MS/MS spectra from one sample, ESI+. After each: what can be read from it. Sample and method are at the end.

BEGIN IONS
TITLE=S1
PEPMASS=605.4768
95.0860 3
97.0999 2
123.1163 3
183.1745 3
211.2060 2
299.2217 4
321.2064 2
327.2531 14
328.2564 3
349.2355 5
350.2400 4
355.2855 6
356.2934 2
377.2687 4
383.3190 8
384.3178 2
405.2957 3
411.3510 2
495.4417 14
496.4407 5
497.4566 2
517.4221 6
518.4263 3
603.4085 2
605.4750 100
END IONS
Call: Ion formula probably C35H66NaO6+. Elutes at 744 s.
Peaks: 95.0860 C7H11+; 123.1163 C9H15+; 183.1745 C12H23O+; 211.2060 C14H27O+; 299.2217 C17H31O4+; 321.2064 C19H29O4+; 327.2531 C19H35O4+; 349.2355 C19H34NaO4+; 405.2957 C23H42NaO4+; 495.4417 C31H59O4+; 497.4566 C31H61O4+; 605.4750 precursor

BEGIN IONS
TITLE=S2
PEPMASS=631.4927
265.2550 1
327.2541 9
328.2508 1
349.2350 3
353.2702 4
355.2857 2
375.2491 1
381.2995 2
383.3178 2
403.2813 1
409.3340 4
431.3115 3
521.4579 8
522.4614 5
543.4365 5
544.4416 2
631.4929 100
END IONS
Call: Composition C37H68NaO6+; not identified further. Class: Glycerolipids. Confidence 1.00. Elutes at 745 s.
Peaks: 375.2491 C21H36NaO4+; 381.2995 C23H41O4+; 403.2813 C23H40NaO4+; 431.3115 C25H44NaO4+; 521.4579 C33H61O4+; 543.4365 C33H60NaO4+ loss of C4H8O2; 631.4929 precursor

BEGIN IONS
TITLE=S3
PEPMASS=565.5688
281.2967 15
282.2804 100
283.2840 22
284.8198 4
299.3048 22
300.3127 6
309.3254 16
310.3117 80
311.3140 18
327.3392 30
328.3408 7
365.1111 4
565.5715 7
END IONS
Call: Composition C36H73N2O2+; not identified further. This scan alone may not settle the call. Elutes at 784 s.

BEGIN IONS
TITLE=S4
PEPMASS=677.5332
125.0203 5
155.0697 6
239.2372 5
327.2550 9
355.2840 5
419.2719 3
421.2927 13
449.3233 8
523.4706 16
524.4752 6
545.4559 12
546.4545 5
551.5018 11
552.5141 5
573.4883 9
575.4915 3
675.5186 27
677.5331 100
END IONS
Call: Ion formula probably C39H74NaO7+. Class: Glycerolipids. Confidence 0.80. Elutes at 756 s.
Peaks: 125.0203 C4H6NaO3+; 155.0697 C8H11O3+; 239.2372 C16H31O+; 355.2840 C21H39O4+; 421.2927 C23H42NaO5+; 449.3233 C25H46NaO5+; 573.4883 C37H65O4+; 677.5331 precursor

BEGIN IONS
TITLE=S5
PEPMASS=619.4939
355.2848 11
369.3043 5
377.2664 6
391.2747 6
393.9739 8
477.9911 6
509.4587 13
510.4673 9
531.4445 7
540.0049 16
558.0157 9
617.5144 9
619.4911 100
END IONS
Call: Composition C36H68NaO6+; not identified further. Elutes at 767 s.

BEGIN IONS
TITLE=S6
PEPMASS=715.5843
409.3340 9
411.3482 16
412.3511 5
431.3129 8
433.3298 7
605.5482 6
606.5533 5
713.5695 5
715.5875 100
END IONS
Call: Ion formula probably C43H80NaO6+. Elutes at 741 s.
Peaks: 411.3482 C25H47O4+; 431.3129 C25H44NaO4+; 715.5875 precursor

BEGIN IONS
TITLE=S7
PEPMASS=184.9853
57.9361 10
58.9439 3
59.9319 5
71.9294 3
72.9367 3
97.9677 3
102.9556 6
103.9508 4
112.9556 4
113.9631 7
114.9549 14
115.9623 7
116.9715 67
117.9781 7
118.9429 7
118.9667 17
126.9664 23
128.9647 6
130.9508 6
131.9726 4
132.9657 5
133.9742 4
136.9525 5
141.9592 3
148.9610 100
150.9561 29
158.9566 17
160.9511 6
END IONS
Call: Likely inorganic or metal-containing ion. Confidence 0.80. Elutes at 791 s.

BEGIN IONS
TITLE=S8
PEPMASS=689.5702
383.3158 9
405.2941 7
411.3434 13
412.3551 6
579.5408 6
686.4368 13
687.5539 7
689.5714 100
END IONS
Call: Likely formula C41H78O6 ([M+Na]+, ion C41H78NaO6+). Elutes at 740 s.

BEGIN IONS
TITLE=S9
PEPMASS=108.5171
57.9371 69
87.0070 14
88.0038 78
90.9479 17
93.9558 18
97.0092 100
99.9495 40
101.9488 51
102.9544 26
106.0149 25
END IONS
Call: Likely inorganic or metal-containing ion. This scan alone may not settle the call. Confidence 0.77. Elutes at 789 s.

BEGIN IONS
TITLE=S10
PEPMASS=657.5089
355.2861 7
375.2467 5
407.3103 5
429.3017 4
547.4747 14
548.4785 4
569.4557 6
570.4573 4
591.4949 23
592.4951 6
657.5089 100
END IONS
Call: Composition C39H70NaO6+; not identified further. This scan alone may not settle the call. Elutes at 748 s.

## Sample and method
Source given for the study: food metagenome
Mass spectrometer: maXis
Preparation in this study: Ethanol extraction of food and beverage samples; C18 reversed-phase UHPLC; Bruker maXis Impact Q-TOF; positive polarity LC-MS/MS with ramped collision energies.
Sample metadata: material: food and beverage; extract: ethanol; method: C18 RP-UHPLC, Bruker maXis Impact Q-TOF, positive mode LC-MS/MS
Project: Global Foodomics dataset 3500
